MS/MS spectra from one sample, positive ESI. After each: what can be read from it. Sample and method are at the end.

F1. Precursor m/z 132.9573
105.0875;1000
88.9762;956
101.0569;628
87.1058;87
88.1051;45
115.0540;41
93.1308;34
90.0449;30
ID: Reads as inorganic or metal-containing ion. A better scan would help confirm this. Observed at 10.7 min.

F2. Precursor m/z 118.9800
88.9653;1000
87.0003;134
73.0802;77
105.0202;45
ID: Reads as inorganic or metal-containing ion. A better scan would help confirm this. Observed at 10.7 min.

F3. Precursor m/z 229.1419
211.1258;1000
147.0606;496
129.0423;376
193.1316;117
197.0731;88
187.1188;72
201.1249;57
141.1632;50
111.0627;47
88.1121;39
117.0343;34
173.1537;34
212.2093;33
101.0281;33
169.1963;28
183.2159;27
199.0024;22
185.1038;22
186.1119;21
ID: Ion formula probably C12H21O4+. A better scan would help confirm this. Much of the strong signal is not assigned to this ion. Observed at 10.7 min.

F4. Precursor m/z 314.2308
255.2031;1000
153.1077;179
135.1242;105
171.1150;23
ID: Ion formula probably C17H32NO4+. A better scan would help confirm this. Much of the strong signal is not assigned to this ion. Observed at 10.8 min.

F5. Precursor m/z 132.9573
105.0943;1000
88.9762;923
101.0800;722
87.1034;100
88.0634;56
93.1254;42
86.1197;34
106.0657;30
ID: Reads as inorganic or metal-containing ion. A better scan would help confirm this. Observed at 10.8 min.

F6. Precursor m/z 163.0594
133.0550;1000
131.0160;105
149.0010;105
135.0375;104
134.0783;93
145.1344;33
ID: Ion formula probably C6H11O5+. A better scan would help confirm this. Much of the strong signal is not assigned to this ion. Observed at 10.8 min.

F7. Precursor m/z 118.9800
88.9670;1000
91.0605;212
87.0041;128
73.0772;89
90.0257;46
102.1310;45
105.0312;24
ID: Reads as inorganic or metal-containing ion. Observed at 10.8 min.

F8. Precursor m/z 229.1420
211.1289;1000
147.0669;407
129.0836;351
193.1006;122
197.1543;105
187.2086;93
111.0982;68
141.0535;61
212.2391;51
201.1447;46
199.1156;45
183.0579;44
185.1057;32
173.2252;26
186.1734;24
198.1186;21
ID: Ion formula probably C12H21O4+. A better scan would help confirm this. Observed at 10.8 min.

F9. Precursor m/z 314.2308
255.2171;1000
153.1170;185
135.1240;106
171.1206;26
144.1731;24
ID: Ion formula probably C17H32NO4+. A better scan would help confirm this. Observed at 10.8 min.

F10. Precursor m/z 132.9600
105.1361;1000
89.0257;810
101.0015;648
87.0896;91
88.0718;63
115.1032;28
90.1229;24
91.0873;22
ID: Reads as inorganic or metal-containing ion. A better scan would help confirm this. Observed at 10.8 min.

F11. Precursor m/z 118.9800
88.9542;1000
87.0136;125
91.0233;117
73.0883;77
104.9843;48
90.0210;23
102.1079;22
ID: Reads as inorganic or metal-containing ion. Observed at 10.8 min.

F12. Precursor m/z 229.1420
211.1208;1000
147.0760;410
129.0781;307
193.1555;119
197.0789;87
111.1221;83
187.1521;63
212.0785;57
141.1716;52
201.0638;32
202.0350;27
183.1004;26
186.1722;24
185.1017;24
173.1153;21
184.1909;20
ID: Ion formula probably C12H21O4+. A better scan would help confirm this. Much of the strong signal is not assigned to this ion. Observed at 10.8 min.

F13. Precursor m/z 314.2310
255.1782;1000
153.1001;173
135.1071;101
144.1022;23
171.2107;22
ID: Ion formula probably C17H32NO4+. A better scan would help confirm this. Much of the strong signal is not assigned to this ion. Observed at 10.8 min.

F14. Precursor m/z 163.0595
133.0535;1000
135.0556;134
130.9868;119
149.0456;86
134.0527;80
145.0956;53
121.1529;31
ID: Ion formula probably C6H11O5+. A better scan would help confirm this. Much of the strong signal is not assigned to this ion. Observed at 10.8 min.

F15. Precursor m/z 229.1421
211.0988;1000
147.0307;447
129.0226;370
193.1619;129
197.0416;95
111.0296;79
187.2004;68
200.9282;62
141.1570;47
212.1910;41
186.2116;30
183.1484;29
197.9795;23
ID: Ion formula probably C12H21O4+. A better scan would help confirm this. Much of the strong signal is not assigned to this ion. Observed at 10.8 min.

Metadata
Source: Homo sapiens
Instrument: LTQ Orbitrap Velos (Thermo Scientific)
Study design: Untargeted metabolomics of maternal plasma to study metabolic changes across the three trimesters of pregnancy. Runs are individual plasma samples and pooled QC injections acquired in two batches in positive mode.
Sample metadata: material: maternal plasma
Study: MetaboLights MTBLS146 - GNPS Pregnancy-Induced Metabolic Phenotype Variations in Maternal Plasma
